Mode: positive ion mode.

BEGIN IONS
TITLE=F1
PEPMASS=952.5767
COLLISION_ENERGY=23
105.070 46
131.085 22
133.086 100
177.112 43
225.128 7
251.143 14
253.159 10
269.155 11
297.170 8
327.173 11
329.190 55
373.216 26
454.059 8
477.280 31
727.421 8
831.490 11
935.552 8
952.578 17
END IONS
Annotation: No annotation. Retention time: 4.6 min.

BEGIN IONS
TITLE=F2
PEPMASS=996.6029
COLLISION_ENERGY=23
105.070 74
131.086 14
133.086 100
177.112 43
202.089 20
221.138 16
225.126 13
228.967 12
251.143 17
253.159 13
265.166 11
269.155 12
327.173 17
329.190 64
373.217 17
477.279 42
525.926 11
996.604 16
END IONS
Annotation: No annotation. Retention time: 4.5 min.

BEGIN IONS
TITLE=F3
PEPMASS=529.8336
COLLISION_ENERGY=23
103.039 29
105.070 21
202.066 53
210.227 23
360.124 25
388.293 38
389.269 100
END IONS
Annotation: Unknown. The spectrum may be mixed. Retention time: 4.5 min.

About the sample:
Organism: Homo sapiens
MS platform: Thermo Orbitrap Exploris 240
Preparation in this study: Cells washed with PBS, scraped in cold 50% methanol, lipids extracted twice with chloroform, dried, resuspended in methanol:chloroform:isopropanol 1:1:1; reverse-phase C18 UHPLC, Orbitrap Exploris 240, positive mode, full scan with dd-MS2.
Strain: HFF-hTERT fibroblasts
Treatment: mock infection
Material: cultured fibroblast cells
Time: 24 hours post infection
This injection: infection status: Uninfected
Title: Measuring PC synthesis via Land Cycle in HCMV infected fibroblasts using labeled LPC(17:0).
